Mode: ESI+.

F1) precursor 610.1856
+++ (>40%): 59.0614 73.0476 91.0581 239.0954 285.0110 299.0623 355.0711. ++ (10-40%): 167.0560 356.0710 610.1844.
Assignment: Reads as siloxane background ion. Estimated probability 0.95. Retention time: 5.4 min.

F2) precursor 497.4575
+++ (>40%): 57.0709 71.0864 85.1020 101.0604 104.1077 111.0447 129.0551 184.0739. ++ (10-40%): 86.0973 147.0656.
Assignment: Low-mass fragments fit 104.1077 C5H14NO+, 86.0973 C5H12N+, 85.1020 C6H13+, 71.0864 C5H11+, 57.0709 C4H9+. Commonly read as 104.1077 (choline), though other structures fit. Retention time: 5.3 min.

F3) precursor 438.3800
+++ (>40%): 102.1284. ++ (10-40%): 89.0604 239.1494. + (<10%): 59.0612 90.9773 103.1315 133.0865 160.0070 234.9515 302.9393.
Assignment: Best ion formula, uncertain: C23H52NO6+. Class: Organooxygen compounds. Estimated probability 0.76. Retention time: 5.4 min.
Assigned peaks: 239.1494: C10H23O6+ (loss of C13H29N)

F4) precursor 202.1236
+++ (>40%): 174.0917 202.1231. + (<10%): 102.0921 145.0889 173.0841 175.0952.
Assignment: Tentatively 6-ethoxy-2,4-dimethylquinoline, CCOc1ccc2nc(C)cc(C)c2c1 (C13H15NO, [M+H]+). Estimated probability 0.67. Retention time: 5.6 min.
Assigned peaks: 174.0917: C11H12NO+ (loss of C2H4) | 202.1231: C13H16NO+ precursor
Structure candidates for C13H15NO [M+H]+, most likely first: 6-ethoxy-2,4-dimethylquinoline, CCOc1ccc2nc(C)cc(C)c2c1: 67% | other: 33%

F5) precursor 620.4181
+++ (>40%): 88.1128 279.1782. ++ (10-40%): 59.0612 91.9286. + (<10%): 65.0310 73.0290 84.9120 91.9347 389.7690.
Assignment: Low-mass fragments fit 88.1128 C5H14N+, 73.0290 C3H5O2+, 59.0612 C2H7N2+. Retention time: 5.5 min.

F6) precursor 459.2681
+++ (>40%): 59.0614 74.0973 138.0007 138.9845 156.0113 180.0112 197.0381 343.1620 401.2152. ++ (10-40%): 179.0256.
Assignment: Low-mass fragments fit 74.0973 C4H12N+, 59.0614 C2H7N2+. Retention time: 5.6 min.

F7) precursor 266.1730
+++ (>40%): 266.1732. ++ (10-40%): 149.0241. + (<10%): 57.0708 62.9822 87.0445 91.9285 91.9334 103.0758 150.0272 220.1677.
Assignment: Ion formula C13H25NNaO3+; adduct and structure open. This ion alone may not settle the call. Retention time: 5.3 min.

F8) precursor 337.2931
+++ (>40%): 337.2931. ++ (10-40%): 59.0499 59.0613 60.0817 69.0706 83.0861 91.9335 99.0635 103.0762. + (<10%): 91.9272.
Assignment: Low-mass fragments fit 83.0861 C6H11+, 69.0706 C5H9+, 60.0817 C3H10N+, 59.0613 C2H7N2+, 59.0499 C3H7O+. Retention time: 5.3 min.

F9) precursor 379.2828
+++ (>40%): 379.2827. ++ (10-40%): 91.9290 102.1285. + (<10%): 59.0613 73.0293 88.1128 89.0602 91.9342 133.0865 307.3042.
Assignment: Low-mass fragments fit 102.1285 C6H16N+, 89.0602 C4H9O2+, 88.1128 C5H14N+, 73.0293 C3H5O2+, 59.0613 C2H7N2+. Retention time: 5.6 min.

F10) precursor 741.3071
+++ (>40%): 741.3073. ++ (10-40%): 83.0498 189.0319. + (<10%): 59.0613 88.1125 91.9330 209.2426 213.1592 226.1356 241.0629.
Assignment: Low-mass fragments fit 88.1125 C5H14N+, 59.0613 C2H7N2+. Retention time: 5.5 min.

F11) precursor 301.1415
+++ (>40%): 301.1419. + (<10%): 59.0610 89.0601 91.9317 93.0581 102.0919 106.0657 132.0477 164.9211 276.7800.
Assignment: Low-mass fragments fit 106.0657 C7H8N+, 89.0601 C4H9O2+, 59.0610 C2H7N2+. Commonly read as 89.0601 (polyethylene glycol unit), though other structures fit. Retention time: 5.5 min.

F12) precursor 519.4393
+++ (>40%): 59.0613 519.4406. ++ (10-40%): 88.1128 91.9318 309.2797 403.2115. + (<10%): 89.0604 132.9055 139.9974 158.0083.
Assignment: Ion formula C31H60NaO4+; adduct and structure open. This ion alone may not settle the call. Retention time: 5.5 min.

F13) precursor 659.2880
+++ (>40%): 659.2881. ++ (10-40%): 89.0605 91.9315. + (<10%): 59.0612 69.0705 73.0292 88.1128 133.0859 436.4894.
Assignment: Best ion formula, uncertain: C33H50NaO8P2+. This ion alone may not settle the call. Retention time: 5.3 min.

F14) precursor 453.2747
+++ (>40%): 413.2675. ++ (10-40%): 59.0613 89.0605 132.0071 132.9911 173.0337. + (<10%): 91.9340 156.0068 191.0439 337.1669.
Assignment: Low-mass fragments fit 89.0605 C4H9O2+, 59.0613 C2H7N2+. Retention time: 5.6 min.

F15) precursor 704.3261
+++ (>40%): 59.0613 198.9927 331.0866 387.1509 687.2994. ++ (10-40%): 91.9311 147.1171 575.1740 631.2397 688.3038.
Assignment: Mass differences fit NH3 to 687.2994. Low-mass fragments fit 147.1171 C11H15+, 59.0613 C2H7N2+. Retention time: 5.6 min.

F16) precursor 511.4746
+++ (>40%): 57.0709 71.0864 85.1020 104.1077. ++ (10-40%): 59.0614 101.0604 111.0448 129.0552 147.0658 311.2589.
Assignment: Low-mass fragments fit 104.1077 C5H14NO+, 85.1020 C6H13+, 71.0864 C5H11+, 59.0614 C2H7N2+, 57.0709 C4H9+. Commonly read as 104.1077 (choline), though other structures fit. Retention time: 5.6 min.

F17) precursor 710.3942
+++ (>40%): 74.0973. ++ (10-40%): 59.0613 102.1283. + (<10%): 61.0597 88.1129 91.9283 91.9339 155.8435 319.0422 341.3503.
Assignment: Low-mass fragments fit 102.1283 C6H16N+, 74.0973 C4H12N+, 59.0613 C2H7N2+. Retention time: 5.3 min.

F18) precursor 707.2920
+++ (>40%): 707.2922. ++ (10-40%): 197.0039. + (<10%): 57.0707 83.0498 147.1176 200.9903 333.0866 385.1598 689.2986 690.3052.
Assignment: Low-mass fragments fit 147.1176 C11H15+, 57.0707 C4H9+. Retention time: 5.5 min.

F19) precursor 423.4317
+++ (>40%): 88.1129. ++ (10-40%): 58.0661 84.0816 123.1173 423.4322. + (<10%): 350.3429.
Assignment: Likely N-(2,2,6,6-tetramethylpiperidin-4-yl)octadecanamide, CCCCCCCCCCCCCCCCCC(=O)NC1CC(C)(C)NC(C)(C)C1 or a close isomer (C27H54N2O, [M+H]+). Estimated probability 0.74. Retention time: 5.4 min.
Assigned peaks: 58.0661: C3H8N+ | 84.0816: C5H10N+ | 88.1129: C5H14N+ | 123.1173: C9H15+ | 423.4322: C27H55N2O+ precursor
Structure candidates for C27H54N2O [M+H]+, most likely first: N-(2,2,6,6-tetramethylpiperidin-4-yl)octadecanamide, CCCCCCCCCCCCCCCCCC(=O)NC1CC(C)(C)NC(C)(C)C1: 74% | other: 26%

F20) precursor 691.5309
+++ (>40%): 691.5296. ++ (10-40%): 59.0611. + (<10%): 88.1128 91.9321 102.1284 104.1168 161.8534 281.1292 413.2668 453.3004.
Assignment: Low-mass fragments fit 102.1284 C6H16N+, 88.1128 C5H14N+, 59.0611 C2H7N2+. Retention time: 5.3 min.

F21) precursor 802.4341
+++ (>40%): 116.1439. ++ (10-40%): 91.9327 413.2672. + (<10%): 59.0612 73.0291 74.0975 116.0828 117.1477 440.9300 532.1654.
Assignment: Low-mass fragments fit 116.1439 C7H18N+, 59.0612 C2H7N2+. Retention time: 5.5 min.

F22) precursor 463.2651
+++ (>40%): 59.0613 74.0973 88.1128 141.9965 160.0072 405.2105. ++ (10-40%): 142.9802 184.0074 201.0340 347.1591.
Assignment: Low-mass fragments fit 88.1128 C5H14N+, 74.0973 C4H12N+, 59.0613 C2H7N2+. Retention time: 5.6 min.

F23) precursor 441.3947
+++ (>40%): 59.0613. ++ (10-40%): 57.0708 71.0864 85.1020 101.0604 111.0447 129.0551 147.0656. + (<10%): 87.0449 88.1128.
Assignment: C27H53O4+; most likely C27H52O4 as [M+H]+. No structure assigned. Estimated probability 0.90. Retention time: 5.3 min.
Assigned peaks: 57.0708: C4H9+ | 71.0864: C5H11+ | 85.1020: C6H13+ | 87.0449: C4H7O2+ | 101.0604: C5H9O2+ | 111.0447: C6H7O2+ | 129.0551: C6H9O3+ | 147.0656: C6H11O4+
Structure candidates for C27H52O4 [M+H]+, most likely first: CCCCCCCCCCCCCOC(=O)CCCCC(=O)OCCCCCCCC (in silico): 14% | other: 86%

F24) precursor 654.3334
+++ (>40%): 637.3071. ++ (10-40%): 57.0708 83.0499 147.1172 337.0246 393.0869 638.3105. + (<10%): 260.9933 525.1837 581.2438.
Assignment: Tentatively CC(C)(C)c1ccc(OP2(=O)OCC3(CO2)COP(=O)(Oc2ccc(C(C)(C)C)cc2C(C)(C)C)OC3)c(C(C)(C)C)c1 (C33H50O8P2, [M+NH4]+). Estimated probability 0.62. Retention time: 5.3 min.
Assigned peaks: 57.0708: C4H9+ | 83.0499: C5H7O+ | 147.1172: C11H15+ | 260.9933: C5H11O8P2+ | 393.0869: C15H23O8P2+ | 525.1837: C25H35O8P2+ (loss of C8H19N) | 581.2438: C29H43O8P2+ (loss of C4H11N) | 637.3071: C33H51O8P2+ (loss of NH3)
Structure candidates for C33H50O8P2 [M+NH4]+, most likely first: CC(C)(C)c1ccc(OP2(=O)OCC3(CO2)COP(=O)(Oc2ccc(C(C)(C)C)cc2C(C)(C)C)OC3)c(C(C)(C)C)c1: 62% | other: 38%

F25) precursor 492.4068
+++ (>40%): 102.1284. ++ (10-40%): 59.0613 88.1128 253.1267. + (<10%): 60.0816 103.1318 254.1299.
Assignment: Best ion formula, uncertain: C30H54NO4+. Estimated probability 0.65. Retention time: 5.6 min.
Assigned peaks: 60.0816: C3H10N+ | 88.1128: C5H14N+ | 102.1284: C6H16N+

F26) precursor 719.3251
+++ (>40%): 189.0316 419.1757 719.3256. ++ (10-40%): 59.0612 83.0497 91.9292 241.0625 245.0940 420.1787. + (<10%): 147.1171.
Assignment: Low-mass fragments fit 147.1171 C11H15+, 59.0612 C2H7N2+. Retention time: 5.4 min.

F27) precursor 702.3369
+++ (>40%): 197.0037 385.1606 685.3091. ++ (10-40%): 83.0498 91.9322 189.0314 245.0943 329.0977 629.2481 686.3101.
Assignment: Tentative formulas, best first: C37H49N3NaO9+ (score 0.11, explains 90%). Retention time: 5.4 min.

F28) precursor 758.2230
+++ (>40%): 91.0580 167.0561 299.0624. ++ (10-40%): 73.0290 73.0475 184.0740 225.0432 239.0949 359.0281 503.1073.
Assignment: Reads as siloxane background ion. Estimated probability 0.95. Retention time: 5.5 min.

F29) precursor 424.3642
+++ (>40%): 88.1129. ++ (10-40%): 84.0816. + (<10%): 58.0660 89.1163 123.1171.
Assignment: Low-mass fragments fit 88.1129 C5H14N+, 84.0816 C5H10N+, 58.0660 C3H8N+. Retention time: 5.4 min.

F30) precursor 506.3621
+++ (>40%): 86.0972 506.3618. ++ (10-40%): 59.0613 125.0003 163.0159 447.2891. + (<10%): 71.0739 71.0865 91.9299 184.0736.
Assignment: Best ion formula, uncertain: C26H53NO6P+. A better scan would help confirm this. Estimated probability 0.76. Retention time: 5.3 min.
Assigned peaks: 71.0865: C5H11+ | 86.0972: C5H12N+ | 125.0003: C2H6O4P+ | 163.0159: C5H8O4P+ | 184.0736: C5H15NO4P+ | 447.2891: C23H44O6P+ (loss of C3H9N) | 506.3618: C26H53NO6P+ precursor

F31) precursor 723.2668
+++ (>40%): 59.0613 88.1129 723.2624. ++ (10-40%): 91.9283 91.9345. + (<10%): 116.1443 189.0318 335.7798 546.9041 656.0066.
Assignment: Low-mass fragments fit 116.1443 C7H18N+, 88.1129 C5H14N+, 59.0613 C2H7N2+. Retention time: 5.4 min.

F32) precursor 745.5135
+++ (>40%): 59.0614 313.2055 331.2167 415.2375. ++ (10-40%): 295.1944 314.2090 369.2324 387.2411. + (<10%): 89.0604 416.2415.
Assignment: Low-mass fragments fit 89.0604 C4H9O2+, 59.0614 C2H7N2+. Retention time: 5.3 min.

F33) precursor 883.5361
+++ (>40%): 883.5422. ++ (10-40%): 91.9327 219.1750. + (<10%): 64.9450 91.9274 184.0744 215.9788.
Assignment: Best ion formula, uncertain: C52H76NaO10+. This ion alone may not settle the call. Retention time: 5.6 min.

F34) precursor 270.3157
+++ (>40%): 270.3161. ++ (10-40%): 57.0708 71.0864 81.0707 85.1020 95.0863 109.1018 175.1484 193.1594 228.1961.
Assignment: Ion formula C18H40N+; adduct and structure open. Retention time: 5.3 min.

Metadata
Sample origin: Homo sapiens
Mass spectrometer: Q-Exactive
Preparation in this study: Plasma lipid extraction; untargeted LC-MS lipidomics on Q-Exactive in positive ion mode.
Method: positive mode LC-MS, Q-Exactive
Clinical group: normal control
Material: plasma
Dataset: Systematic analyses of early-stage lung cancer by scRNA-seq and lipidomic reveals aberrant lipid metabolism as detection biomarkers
